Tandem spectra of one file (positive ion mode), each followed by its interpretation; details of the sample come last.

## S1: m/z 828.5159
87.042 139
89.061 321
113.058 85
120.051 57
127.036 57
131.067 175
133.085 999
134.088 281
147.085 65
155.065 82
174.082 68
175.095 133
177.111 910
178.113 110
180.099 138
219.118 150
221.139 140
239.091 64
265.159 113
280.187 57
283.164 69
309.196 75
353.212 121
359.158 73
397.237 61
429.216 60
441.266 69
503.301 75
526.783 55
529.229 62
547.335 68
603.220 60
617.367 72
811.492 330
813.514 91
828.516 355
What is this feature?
Tentatively OCCOCCOCCOCCOCCOCCOCCOCCOCCOCCOCCOCCOCCOCCOCCOCCOCCOCCO (C36H74O19, [M+NH4]+). Likely class: Organooxygen compounds. Elutes at 3.8 min.
Chance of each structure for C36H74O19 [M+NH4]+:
  OCCOCCOCCOCCOCCOCCOCCOCCOCCOCCOCCOCCOCCOCCOCCOCCOCCOCCO 0.60
  none of these 0.40
Annotated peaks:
  828.516 = C36H78NO19+ (precursor)
  811.492 = C36H75O19+
  547.335 = C24H51O13+
  503.301 = C22H47O12+
  429.216 = C32H29O+
  397.237 = C25H33O4+
  265.159 = C19H21O+
  239.091 = C12H15O5+
  221.139 = C10H21O5+
  177.111 = C8H17O4+
  175.095 = C8H15O4+
  133.085 = C6H13O3+
  113.058 = C6H9O2+
  89.061 = C4H9O2+
  87.042 = C4H7O2+

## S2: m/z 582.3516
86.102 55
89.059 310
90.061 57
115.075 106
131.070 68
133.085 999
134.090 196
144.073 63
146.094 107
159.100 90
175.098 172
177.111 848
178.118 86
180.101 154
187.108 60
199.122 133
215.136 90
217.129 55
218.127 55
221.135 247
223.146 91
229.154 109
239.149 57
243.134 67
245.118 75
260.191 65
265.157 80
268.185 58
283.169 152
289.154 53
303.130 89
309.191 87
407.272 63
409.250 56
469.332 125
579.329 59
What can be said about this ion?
By mass alone: 89.059 C4H9O2+. No confident formula. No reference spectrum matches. Elutes at 4.1 min.

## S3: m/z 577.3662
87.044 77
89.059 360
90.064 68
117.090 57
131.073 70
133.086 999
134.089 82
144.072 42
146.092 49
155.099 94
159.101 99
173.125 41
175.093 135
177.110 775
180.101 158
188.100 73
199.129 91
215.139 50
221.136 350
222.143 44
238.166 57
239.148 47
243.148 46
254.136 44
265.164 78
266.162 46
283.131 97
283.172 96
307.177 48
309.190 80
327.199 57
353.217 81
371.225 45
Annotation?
By mass alone: 89.059 C4H9O2+, 87.044 C4H7O2+. No confident formula. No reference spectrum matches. Elutes at 4.1 min.

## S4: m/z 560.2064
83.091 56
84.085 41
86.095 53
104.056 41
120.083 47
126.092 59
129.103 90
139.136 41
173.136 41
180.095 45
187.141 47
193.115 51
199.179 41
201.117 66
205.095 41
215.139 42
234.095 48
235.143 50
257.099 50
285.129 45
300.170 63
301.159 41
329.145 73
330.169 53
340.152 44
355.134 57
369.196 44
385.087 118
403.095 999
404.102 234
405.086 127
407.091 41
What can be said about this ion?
By mass alone: 129.103 C6H13N2O+, 126.092 C7H12NO+, 86.095 C5H12N+. No confident formula. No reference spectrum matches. Elutes at 3.6 min.

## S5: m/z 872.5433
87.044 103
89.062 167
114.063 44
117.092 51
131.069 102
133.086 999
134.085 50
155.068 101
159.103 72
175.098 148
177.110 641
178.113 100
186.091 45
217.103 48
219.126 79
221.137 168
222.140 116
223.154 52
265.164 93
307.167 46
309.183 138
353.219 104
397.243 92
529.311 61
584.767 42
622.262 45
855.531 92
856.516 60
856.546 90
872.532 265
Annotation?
Tentatively OCCOCCOCCOCCOCCOCCOCCOCCOCCOCCOCCOCCOCCOCCOCCOCCOCCOCCOCCO (C38H78O20, [M+NH4]+). Elutes at 3.9 min.
Chance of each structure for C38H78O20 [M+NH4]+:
  OCCOCCOCCOCCOCCOCCOCCOCCOCCOCCOCCOCCOCCOCCOCCOCCOCCOCCOCCO 0.62
  none of these 0.38
Annotated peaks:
  872.532 = C38H82NO20+ (precursor)
  397.243 = C18H37O9+
  309.183 = C21H25O2+
  307.167 = C21H23O2+
  265.164 = C12H25O6+
  223.154 = C10H23O5+
  221.137 = C10H21O5+
  186.091 = C12H12NO+
  177.110 = C8H17O4+
  155.068 = C8H11O3+
  133.086 = C6H13O3+
  131.069 = C6H11O3+
  117.092 = C6H13O2+
  87.044 = C4H7O2+

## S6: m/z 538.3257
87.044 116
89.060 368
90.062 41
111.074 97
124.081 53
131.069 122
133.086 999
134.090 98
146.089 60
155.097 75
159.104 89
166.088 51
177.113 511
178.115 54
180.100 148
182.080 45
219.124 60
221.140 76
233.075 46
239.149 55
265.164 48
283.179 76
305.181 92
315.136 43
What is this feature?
By mass alone: 89.060 C4H9O2+, 87.044 C4H7O2+. No confident formula. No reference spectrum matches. Elutes at 4.1 min.

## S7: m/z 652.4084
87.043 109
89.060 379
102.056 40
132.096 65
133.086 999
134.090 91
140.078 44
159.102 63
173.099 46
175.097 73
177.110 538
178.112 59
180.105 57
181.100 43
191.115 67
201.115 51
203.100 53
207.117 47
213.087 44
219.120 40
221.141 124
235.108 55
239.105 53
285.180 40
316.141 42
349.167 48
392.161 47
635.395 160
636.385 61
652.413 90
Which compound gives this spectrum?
Likely HO-PEG14-OH, OCCOCCOCCOCCOCCOCCOCCOCCOCCOCCOCCOCCOCCOCCO (C28H58O15, [M+NH4]+). Likely class: Organooxygen compounds. Elutes at 3.6 min.
Chance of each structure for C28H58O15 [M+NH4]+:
  HO-PEG14-OH, OCCOCCOCCOCCOCCOCCOCCOCCOCCOCCOCCOCCOCCOCCO 0.80
  none of these 0.20
Annotated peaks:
  652.413 = C28H62NO15+ (precursor)
  239.105 = C16H15O2+
  219.120 = C10H19O5+
  207.117 = C16H15+
  181.100 = C14H13+
  177.110 = C8H17O4+
  175.097 = C8H15O4+
  159.102 = C8H15O3+
  133.086 = C6H13O3+
  89.060 = C4H9O2+
  87.043 = C4H7O2+

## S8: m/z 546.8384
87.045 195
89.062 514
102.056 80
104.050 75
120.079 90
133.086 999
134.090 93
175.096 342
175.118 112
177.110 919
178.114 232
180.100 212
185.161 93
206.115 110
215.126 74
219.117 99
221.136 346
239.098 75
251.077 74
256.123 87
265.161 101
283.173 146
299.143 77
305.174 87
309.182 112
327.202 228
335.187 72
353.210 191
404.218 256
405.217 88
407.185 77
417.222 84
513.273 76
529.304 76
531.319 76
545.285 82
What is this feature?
By mass alone: 102.056 C4H8NO2+, 87.045 C4H7O2+. No confident formula. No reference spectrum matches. Elutes at 4.0 min.

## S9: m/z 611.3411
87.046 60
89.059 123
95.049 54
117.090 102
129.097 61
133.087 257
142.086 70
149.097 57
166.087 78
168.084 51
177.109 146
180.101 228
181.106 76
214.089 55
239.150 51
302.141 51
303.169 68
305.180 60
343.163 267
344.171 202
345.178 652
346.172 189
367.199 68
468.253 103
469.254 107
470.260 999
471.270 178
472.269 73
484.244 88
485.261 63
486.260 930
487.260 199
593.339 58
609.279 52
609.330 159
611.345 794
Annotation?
Ion formula probably C33H47N4O7+. Elutes at 4.1 min.
Annotated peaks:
  611.345 = C33H47N4O7+ (precursor)
  487.260 = C30H35N2O4+
  485.261 = C27H37N2O6+
  472.269 = C27H38NO6+
  471.270 = C28H39O6+
  470.260 = C26H36N3O5+
  469.254 = C28H37O6+
  468.253 = C31H34NO3+
  305.180 = C12H25N4O5+
  303.169 = C17H23N2O3+
  180.101 = C10H14NO2+
  149.097 = C10H13O+
  142.086 = C7H12NO2+
  117.090 = C6H13O2+
  95.049 = C6H7O+

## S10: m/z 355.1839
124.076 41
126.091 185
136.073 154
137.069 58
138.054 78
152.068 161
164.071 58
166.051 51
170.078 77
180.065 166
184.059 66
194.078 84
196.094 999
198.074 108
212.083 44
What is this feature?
Formula candidates: C17H27N2O6+, score 0.22. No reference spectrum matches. Elutes at 3.7 min.

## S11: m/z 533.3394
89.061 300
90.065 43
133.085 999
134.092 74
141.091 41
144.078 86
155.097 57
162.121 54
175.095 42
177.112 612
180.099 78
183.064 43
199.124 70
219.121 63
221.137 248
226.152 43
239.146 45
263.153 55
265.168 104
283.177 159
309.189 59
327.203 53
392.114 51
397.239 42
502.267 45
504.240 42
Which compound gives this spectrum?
By mass alone: 89.061 C4H9O2+. Formula candidates: C26H49N2O9+, score 0.12. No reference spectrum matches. Elutes at 4.0 min.

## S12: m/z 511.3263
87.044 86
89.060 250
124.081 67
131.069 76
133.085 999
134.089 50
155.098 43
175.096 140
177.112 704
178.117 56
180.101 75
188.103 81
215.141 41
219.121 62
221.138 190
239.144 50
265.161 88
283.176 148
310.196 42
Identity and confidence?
By mass alone: 89.060 C4H9O2+, 87.044 C4H7O2+. No confident formula. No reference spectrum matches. Elutes at 4.0 min.

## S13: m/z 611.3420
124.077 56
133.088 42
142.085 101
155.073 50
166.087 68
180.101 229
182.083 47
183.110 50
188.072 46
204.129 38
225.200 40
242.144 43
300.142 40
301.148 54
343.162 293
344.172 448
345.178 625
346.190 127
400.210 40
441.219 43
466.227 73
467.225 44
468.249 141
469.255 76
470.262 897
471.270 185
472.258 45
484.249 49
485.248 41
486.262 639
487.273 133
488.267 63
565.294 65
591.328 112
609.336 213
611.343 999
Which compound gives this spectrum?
Likely formula C33H46N4O7 ([M+H]+, ion C33H47N4O7+). Likely class: Tetrapyrroles and derivatives. This scan alone may not settle the call. Elutes at 4.1 min.
Chance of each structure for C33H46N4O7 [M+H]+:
  CCC1C(C=C2NC(Cc3[nH]c(CC4NC(=O)C(C(C)O)=C4C)c(C)c3CCC(=O)O)=C(CCC(=O)O)C2C)NC(=O)C1C 0.05
  CC=C1C(O)NC(Cc2[nH]c(C=c3[nH]c(=C(O)C4NC(=O)C(C)C4CC)c(C)c3CCC(=O)O)c(CCC(=O)O)c2C)C1C 0.05
  none of these 0.90
Annotated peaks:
  485.248 = C28H37O7+
  484.249 = C31H34NO4+
  471.270 = C28H39O6+
  470.262 = C26H36N3O5+
  469.255 = C28H37O6+
  467.225 = C25H31N4O5+
  346.190 = C22H24N3O+
  301.148 = C12H21N4O5+
  300.142 = C14H22NO6+
  183.110 = C9H15N2O2+
  180.101 = C10H14NO2+
  166.087 = C9H12NO2+
  142.085 = C7H12NO2+

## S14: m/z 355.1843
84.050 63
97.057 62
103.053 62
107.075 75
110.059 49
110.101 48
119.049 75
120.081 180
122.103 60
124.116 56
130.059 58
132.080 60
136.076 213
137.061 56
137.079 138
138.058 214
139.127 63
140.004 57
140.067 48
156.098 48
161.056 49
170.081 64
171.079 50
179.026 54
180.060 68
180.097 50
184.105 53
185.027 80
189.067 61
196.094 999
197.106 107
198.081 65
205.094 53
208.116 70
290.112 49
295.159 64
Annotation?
By mass alone: 132.080 C9H10N+, 120.081 C8H10N+. No confident formula. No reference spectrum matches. Elutes at 3.8 min.

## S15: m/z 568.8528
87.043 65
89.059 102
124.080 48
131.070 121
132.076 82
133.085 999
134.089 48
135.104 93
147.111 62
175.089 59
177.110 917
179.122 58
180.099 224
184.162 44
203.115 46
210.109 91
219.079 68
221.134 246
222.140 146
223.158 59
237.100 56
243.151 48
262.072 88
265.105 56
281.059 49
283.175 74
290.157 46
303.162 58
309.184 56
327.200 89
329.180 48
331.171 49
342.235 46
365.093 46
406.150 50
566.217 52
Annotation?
By mass alone: 89.059 C4H9O2+, 87.043 C4H7O2+. No confident formula. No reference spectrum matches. Elutes at 4.1 min.

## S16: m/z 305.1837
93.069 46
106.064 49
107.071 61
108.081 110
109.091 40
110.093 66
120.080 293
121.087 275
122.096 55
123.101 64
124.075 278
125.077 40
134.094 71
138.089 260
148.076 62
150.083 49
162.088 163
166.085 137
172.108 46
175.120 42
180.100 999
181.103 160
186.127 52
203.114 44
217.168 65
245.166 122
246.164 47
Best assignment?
Ion formula probably C17H25N2O3+. Elutes at 4.0 min.
Annotated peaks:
  245.166 = C15H21N2O+
  217.168 = C14H21N2+
  186.127 = C13H16N+
  180.100 = C10H14NO2+
  166.085 = C9H12NO2+
  148.076 = C9H10NO+
  138.089 = C8H12NO+
  124.075 = C7H10NO+
  122.096 = C8H12N+
  120.080 = C8H10N+
  108.081 = C7H10N+
  107.071 = C4H11O3+
  106.064 = C7H8N+
  93.069 = C7H9+

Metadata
The study covers: Homo sapiens, Bacteria
Mass spectrometer: Orbitrap Fusion
Preparation in this study: Fecal samples; TMT MS3 quantitative proteomics on Orbitrap Fusion; metabolomics by LC-MS/MS on Bruker Maxis qTOF.
Study: UC Severity Multiomics MSV000082094
Keywords: Ulcerative Colitis, Metaproteomics, Quantitative Proteomics
